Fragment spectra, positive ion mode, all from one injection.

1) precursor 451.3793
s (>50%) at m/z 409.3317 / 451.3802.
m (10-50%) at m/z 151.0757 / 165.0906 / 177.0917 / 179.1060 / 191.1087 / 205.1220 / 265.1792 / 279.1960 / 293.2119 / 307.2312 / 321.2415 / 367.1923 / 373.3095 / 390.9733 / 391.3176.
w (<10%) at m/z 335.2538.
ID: Candidate ion formulas, none certain: C28H51O4+ (68% of fragment height). Eluted at 5.5 min.

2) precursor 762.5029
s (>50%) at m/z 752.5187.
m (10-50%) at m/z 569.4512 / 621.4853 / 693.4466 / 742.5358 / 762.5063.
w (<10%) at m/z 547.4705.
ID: Best ion formula, uncertain: C43H73NO8P+. Much of the strong signal is not assigned to this ion. Eluted at 5.6 min.

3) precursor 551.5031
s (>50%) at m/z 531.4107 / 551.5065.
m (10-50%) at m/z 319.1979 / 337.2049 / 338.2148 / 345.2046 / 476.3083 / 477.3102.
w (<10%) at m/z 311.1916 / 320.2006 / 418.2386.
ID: Best ion formula, uncertain: C36H63N4+. Much of the strong signal is not assigned to this ion. Eluted at 5.8 min.

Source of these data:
Sample origin: Rattus norvegicus
Preparation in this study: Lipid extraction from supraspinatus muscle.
Setting: right shoulder
Material: supraspinatus muscle
Time: 10 days after surgery
Health: rotator cuff tear
Project: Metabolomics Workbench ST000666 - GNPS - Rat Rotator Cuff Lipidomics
